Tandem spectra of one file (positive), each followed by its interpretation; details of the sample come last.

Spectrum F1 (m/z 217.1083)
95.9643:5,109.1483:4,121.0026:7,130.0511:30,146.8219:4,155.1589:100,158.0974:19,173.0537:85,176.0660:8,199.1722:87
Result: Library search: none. No confident formula. Observed at 4.0 min.

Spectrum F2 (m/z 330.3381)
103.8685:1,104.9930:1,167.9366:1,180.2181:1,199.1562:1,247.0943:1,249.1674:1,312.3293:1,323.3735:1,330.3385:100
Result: Best ion formula, uncertain: C20H44NO2+. Observed at 4.4 min.

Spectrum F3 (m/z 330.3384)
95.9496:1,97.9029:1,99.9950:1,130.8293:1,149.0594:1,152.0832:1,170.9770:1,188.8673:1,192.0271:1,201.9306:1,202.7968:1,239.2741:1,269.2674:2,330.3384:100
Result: Best ion formula, uncertain: C20H44NO2+. A better scan would help confirm this. Observed at 4.3 min.

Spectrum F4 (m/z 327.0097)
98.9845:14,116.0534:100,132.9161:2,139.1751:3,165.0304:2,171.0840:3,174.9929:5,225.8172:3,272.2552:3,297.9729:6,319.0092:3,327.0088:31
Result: Best ion formula, uncertain: C9H19Cl3O4P+. A better scan would help confirm this. Some main peaks are unassigned, so the spectrum may be mixed. Observed at 4.0 min.

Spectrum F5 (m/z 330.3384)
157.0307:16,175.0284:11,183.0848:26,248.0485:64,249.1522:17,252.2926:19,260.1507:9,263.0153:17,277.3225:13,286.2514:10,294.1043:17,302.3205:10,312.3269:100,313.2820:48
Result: Best ion formula, uncertain: C20H44NO2+. Some main peaks are unassigned, so the spectrum may be mixed. Observed at 4.3 min.

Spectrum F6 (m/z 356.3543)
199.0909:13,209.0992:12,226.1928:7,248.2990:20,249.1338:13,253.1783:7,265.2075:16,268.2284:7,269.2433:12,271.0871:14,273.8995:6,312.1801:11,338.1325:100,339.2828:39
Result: Best ion formula, uncertain: C22H46NO2+. Some main peaks are unassigned, so the spectrum may be mixed. Observed at 4.2 min.

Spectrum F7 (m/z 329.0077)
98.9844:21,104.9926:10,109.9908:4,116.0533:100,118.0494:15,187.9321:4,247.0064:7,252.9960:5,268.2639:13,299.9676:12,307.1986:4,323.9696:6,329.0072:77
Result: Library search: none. Formula candidates: C12H10FN2O4S2+ 0.20. Observed at 4.1 min.

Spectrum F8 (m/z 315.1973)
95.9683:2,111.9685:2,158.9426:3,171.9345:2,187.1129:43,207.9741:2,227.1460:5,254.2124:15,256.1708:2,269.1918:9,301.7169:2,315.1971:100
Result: Best ion formula, uncertain: C20H27O3+. A better scan would help confirm this. Observed at 3.8 min.
Assigned peaks: m/z 315.1971 C20H27O3+ (precursor) | m/z 269.1918 C19H25O+ | m/z 187.1129 C13H15O+
Possible structures for C20H26O3 [M+H]+ (probability): CC(C)c1ccc2c(c1)C(=O)CC1C(C)(C(=O)O)CCCC21C: 10% | none of these: 90%

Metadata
Species: Homo sapiens
Instrument: LTQ Orbitrap Velos
Time: 48 h
Strain: HEK293T
Treatment: viral protein NSP5 plasmid
Material: cells
Study: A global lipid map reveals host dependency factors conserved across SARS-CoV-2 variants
